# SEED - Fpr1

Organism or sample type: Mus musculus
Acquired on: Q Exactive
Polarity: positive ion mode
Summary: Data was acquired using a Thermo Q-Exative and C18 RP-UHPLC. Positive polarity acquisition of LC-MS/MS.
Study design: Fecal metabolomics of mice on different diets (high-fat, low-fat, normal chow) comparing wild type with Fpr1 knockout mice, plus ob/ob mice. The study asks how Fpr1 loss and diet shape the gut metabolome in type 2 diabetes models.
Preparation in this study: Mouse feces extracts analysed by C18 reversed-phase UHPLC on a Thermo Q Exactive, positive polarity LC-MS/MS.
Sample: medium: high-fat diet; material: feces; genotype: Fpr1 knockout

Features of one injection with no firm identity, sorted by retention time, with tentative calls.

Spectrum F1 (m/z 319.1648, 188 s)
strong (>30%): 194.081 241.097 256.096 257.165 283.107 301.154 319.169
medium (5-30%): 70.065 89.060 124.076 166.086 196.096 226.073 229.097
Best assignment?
Precursor loses H2O to 301.154. Fragments with one fitting formula: 124.076 C7H10NO+, 89.060 C4H9O2+, 70.065 C4H8N+. Possible markers: 89.060 (polyethylene glycol unit). No confident formula. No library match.

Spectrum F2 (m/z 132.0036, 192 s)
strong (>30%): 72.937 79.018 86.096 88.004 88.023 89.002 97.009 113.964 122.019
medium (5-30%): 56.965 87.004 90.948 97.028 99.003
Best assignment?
No confident formula. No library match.

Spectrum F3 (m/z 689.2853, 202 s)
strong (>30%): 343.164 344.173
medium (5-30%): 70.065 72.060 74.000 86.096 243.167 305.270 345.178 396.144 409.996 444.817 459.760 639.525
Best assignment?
Fragments with one fitting formula: 86.096 C5H12N+, 70.065 C4H8N+. No confident formula. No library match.

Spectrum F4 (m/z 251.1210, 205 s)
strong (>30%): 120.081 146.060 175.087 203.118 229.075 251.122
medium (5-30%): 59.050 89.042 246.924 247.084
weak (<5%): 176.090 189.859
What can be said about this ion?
Ion formula probably C13H19N2OS+.
Assigned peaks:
  59.050 C3H7O+
  89.042 C4H9S+
  120.081 C8H10N+
  146.060 C9H8NO+
  175.087 C10H11N2O+
  203.118 C12H15N2O+
  251.122 precursor

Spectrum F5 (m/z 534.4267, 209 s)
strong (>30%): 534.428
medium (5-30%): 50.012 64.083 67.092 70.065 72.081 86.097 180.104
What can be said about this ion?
Composition C31H56N3O4+; not identified further. Likely class: Steroids and steroid derivatives. A better scan would help confirm this.
Assigned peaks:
  70.065 C4H8N+
  72.081 C4H10N+
  86.097 C5H12N+
  534.428 precursor

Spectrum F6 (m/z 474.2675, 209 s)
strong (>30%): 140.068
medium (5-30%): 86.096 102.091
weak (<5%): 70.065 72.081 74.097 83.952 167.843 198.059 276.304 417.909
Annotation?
Fragments with one fitting formula: 102.091 C5H12NO+, 86.096 C5H12N+. Tentative formulas, best first: C21H41NNaO9+ (score 0.33, explains 76%). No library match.

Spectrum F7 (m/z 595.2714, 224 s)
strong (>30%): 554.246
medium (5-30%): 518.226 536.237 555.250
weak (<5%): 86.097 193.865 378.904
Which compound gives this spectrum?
Ion formula probably C26H47N2O9S2+. Another ion of the same compound would help confirm this.
Assigned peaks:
  518.226 C24H40NO7S2+
  554.246 C24H44NO9S2+

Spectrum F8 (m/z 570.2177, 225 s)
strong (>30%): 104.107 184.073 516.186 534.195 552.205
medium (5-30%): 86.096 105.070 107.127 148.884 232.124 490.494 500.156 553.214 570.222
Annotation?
Precursor loses 3 H2O to 516.186. Fragments with one fitting formula: 105.070 C8H9+, 104.107 C5H14NO+, 86.096 C5H12N+. Possible markers: 104.107 (choline). No confident formula. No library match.

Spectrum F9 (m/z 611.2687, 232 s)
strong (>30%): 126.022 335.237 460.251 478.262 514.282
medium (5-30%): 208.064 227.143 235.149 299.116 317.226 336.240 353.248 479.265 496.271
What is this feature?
Ion C26H47N2O10S2+, likely [M+NH4]+ of C26H43NO10S2; structure open.
Assigned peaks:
  126.022 C2H8NO3S+
  208.064 C7H14NO4S+
  227.143 C16H19O+
  235.149 C18H19+
  299.116 C11H23O7S+
  514.282 C26H44NO7S+

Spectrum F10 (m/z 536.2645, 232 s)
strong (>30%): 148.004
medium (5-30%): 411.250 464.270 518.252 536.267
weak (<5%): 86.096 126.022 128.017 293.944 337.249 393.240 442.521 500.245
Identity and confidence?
[M+Na]+ of C26H43NO7S; a weak lead is CC(CCC(=O)NCCS(=O)(=O)O)C1CCC2C3C(O)CC4CC(O)CCC4(C)C3CC(=O)C12C or something close to it. Likely class: Steroids and steroid derivatives.
Assigned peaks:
  148.004 C2H7NNaO3S+
  411.250 C24H36NaO4+
  536.267 precursor

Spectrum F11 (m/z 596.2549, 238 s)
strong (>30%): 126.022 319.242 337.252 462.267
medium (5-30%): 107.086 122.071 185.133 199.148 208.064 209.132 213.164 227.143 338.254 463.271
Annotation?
Composition C26H46NO10S2+; not identified further. Likely class: Steroids and steroid derivatives.
Assigned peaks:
  107.086 C8H11+
  126.022 C2H8NO3S+
  185.133 C14H17+
  199.148 C15H19+
  208.064 C7H14NO4S+
  209.132 C16H17+
  213.164 C16H21+
  227.143 C16H19O+
  319.242 C24H31+
  337.252 C24H33O+

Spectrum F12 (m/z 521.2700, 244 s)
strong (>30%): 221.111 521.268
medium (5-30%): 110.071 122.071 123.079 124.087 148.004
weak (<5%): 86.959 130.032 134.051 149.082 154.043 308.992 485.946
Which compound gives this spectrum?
Fragments with one fitting formula: 149.082 C7H9N4+, 124.087 C6H10N3+, 122.071 C6H8N3+, 110.071 C5H8N3+. Possible markers: 110.071 (histidine immonium). No confident formula. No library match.

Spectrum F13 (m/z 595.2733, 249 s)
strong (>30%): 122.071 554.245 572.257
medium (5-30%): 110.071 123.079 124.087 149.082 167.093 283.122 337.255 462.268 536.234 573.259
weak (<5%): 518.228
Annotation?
Ion formula probably C26H47N2O9S2+. Another ion of the same compound would help confirm this.

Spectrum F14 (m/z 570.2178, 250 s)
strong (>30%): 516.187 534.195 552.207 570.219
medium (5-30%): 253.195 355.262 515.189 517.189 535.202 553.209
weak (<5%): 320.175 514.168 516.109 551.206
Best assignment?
Precursor loses H2O to 552.207, 3 H2O to 516.187. No confident formula. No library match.

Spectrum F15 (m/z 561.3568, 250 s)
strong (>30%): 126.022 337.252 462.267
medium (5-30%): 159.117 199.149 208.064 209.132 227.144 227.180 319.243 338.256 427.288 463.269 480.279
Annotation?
Ion C28H53N2O7S+, likely [M+NH4]+ of C28H49NO7S; structure open.
Assigned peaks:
  126.022 C2H8NO3S+
  159.117 C12H15+
  208.064 C7H14NO4S+
  227.144 C16H19O+
  227.180 C17H23+
  337.252 C16H37N2O3S+
  427.288 C24H43O4S+
  462.267 C26H40NO4S+
  480.279 C26H42NO5S+

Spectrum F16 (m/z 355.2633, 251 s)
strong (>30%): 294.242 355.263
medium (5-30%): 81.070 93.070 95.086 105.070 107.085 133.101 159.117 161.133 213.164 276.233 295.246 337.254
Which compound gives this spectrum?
Ion C24H35O2+, likely [M+H-2H2O]+ of C24H38O4; structure open. Likely class: Steroids and steroid derivatives.
Assigned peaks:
  81.070 C6H9+
  93.070 C7H9+
  95.086 C7H11+
  105.070 C8H9+
  107.085 C8H11+
  133.101 C10H13+
  159.117 C12H15+
  161.133 C12H17+
  213.164 C16H21+
  355.263 precursor
Possible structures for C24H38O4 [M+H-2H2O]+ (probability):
  Apocholic acid, CC(CCC(=O)O)C1CCC2=C3CCC4CC(O)CCC4(C)C3CC(O)C21C: 18%
  CC(CCC(=O)O)C1CCC2C3C(O)CC4CCC=CC4(C)C3CC(O)C12C: 10%
  3alpha,7beta-Dihydroxy-5beta-chol-22-en-24-oic Acid, CC(C=CC(=O)O)C1CCC2C3C(O)CC4CC(O)CCC4(C)C3CCC12C: 7%
  not listed: 65%

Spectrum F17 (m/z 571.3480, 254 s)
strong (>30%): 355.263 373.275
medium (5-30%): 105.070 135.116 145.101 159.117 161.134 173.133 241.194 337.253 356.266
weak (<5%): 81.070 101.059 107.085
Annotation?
Ion C30H51O10+, likely [M+H]+ of C30H50O10; structure open. Some main peaks are unassigned, so the spectrum may be mixed.

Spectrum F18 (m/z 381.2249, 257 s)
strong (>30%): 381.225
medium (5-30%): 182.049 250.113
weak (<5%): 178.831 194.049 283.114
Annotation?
Composition C19H34NaO6+; not identified further. Another ion of the same compound would help confirm this.

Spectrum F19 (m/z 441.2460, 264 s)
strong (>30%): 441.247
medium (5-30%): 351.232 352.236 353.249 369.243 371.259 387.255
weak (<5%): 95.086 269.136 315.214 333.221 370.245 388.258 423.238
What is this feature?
Fragments with one fitting formula: 95.086 C7H11+. No confident formula. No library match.

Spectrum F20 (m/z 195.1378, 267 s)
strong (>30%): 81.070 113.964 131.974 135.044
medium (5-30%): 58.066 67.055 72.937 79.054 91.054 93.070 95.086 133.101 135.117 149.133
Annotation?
Composition C12H19O2+; not identified further.

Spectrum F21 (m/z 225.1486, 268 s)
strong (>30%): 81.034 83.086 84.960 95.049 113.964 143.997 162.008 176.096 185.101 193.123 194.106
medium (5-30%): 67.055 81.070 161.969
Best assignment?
Ion C13H21O3+, likely [M+H]+ of C13H20O3; structure open. Some main peaks are unassigned, so the spectrum may be mixed.

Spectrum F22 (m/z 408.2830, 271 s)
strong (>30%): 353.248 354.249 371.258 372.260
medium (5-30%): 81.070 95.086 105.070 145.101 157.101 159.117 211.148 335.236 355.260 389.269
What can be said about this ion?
Ion C24H39O5+, likely [M+H]+ of C24H38O5; structure open. What was isolated is the M+1 isotope of that ion.

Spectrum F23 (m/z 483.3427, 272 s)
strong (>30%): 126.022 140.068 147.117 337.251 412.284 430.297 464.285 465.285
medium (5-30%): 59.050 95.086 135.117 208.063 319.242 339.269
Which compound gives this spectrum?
Likely glycocholic acid, CC(CCC(=O)NCC(=O)O)C1CCC2C3C(O)CC4CC(O)CCC4(C)C3CC(O)C12C or a close isomer (C26H43NO6, [M+NH4]+). Likely class: Steroids and steroid derivatives.
Assigned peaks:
  59.050 C3H7O+
  95.086 C7H11+
  135.117 C10H15+
  147.117 C11H15+
  319.242 C24H31+
  337.251 C24H33O+
  339.269 C24H35O+
  412.284 C26H38NO3+
  430.297 C26H40NO4+
Possible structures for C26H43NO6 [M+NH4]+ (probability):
  glycohyocholic acid, CC(CCC(=O)NCC(=O)O)C1CCC2C3C(O)C(O)C4CC(O)CCC4(C)C3CCC12C: 15%
  CC(CCC(=O)NCC(=O)O)C1CCC2C3(O)CCC4CC(O)CCC4(C)C3CC(O)C12C: 7%
  glycocholic acid, CC(CCC(=O)NCC(=O)O)C1CCC2C3C(O)CC4CC(O)CCC4(C)C3CC(O)C12C: 6%
  CC(CCC(=O)NCC(=O)O)C1CCC2C3CC(O)C4CC(O)CCC4(C)C3CC(O)C12C: 4%
  not listed: 68%

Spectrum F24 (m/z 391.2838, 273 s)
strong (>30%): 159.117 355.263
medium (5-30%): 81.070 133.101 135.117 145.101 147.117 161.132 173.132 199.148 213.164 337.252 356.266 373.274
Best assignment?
Likely cholic acid, CC(CCC(=O)O)C1CCC2C3C(O)CC4CC(O)CCC4(C)C3CC(O)C12C or a close isomer (C24H40O5, [M+H-H2O]+). Likely class: Steroids and steroid derivatives.
Assigned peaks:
  81.070 C6H9+
  133.101 C10H13+
  135.117 C10H15+
  145.101 C11H13+
  147.117 C11H15+
  159.117 C12H15+
  161.132 C12H17+
  173.132 C13H17+
  199.148 C15H19+
  213.164 C16H21+
  337.252 C24H33O+
  355.263 C24H35O2+
  373.274 C24H37O3+
Possible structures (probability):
  cholic acid, CC(CCC(=O)O)C1CCC2C3C(O)CC4CC(O)CCC4(C)C3CC(O)C12C as [M+H-H2O]+: 35%
  CC(CCC(=O)O)C1CCC2C3CCC4CC(O)CCC4(C)C34OC4CC12C as [M+H]+: 4%
  3beta-Hydroxy-11-oxo-5beta-cholan-24-oic Acid, CC(CCC(=O)O)C1CCC2C3CCC4CC(O)CCC4(C)C3C(=O)CC12C as [M+H]+: 4%
  CC(CCC(=O)O)C1CCC2C3C(O)CC4CC(O)CCC4(C)C3C(O)CC12C as [M+H-H2O]+: 4%
  3alpha,12alpha,15alpha-Trihydroxy-5beta-cholan-24-oic Acid, CC(CCC(=O)O)C1CC(O)C2C3CCC4CC(O)CCC4(C)C3CC(O)C12C as [M+H-H2O]+: 4%
  not listed: 49%

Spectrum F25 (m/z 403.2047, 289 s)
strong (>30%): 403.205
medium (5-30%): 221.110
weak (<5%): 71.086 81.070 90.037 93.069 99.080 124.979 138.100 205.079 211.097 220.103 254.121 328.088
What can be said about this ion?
Ion formula probably C22H31N2O3S+.
Assigned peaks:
  71.086 C5H11+
  81.070 C6H9+
  90.037 C3H8NS+
  93.069 C7H9+
  99.080 C6H11O+
  205.079 C11H13N2S+
  221.110 C12H17N2S+
  254.121 C13H20NO2S+
  403.205 precursor
Possible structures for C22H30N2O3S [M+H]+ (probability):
  CCc1nc2ccc(CCCNC(=O)C3(C(C)C(=O)O)CCCCC3)cc2s1: 18%
  CCc1nc2ccc(CCCNC(=O)C3(CCC(=O)O)CCCCC3)cc2s1: 6%
  CCc1nc2ccc(CCCNC(=O)C3(CC(C)C(=O)O)CCCC3)cc2s1: 5%
  not listed: 71%

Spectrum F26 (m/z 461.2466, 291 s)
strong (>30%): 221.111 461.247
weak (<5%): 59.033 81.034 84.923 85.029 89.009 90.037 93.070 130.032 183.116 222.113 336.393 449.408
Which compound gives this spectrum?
Tentative formulas, best first: C25H37N2O4S+ (score 0.65, explains 73%). Top candidate: [M+H]+ of C25H36N2O4S. Under C25H37N2O4S+: main product ions: 221.111 C12H17N2S+, 130.032 C5H8NOS+. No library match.

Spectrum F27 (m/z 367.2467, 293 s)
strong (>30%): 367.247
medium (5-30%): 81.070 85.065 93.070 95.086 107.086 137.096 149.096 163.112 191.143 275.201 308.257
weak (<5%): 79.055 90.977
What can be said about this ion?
Ion formula probably C21H35O5+.
Assigned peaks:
  79.055 C6H7+
  81.070 C6H9+
  85.065 C5H9O+
  93.070 C7H9+
  95.086 C7H11+
  107.086 C8H11+
  137.096 C9H13O+
  149.096 C10H13O+
  163.112 C11H15O+
  191.143 C13H19O+
  275.201 C18H27O2+
  367.247 precursor

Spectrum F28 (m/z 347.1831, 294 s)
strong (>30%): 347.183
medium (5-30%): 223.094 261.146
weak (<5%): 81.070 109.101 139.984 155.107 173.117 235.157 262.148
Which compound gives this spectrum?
Ion C18H28NaO5+, likely [M+Na]+ of C18H28O5; structure open.
Assigned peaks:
  81.070 C6H9+
  109.101 C8H13+
  155.107 C9H15O2+
  173.117 C9H17O3+
  223.094 C10H16NaO4+
  261.146 C14H22NaO3+
  347.183 precursor

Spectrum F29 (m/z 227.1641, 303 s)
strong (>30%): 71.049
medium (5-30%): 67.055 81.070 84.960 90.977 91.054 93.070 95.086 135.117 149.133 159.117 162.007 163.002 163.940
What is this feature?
A weak lead: FA 12:2;O methyl ester, C13H22O3, [M+H]+.
Assigned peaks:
  67.055 C5H7+
  71.049 C4H7O+
  81.070 C6H9+
  91.054 C7H7+
  93.070 C7H9+
  95.086 C7H11+
  135.117 C10H15+
  149.133 C11H17+
  159.117 C12H15+
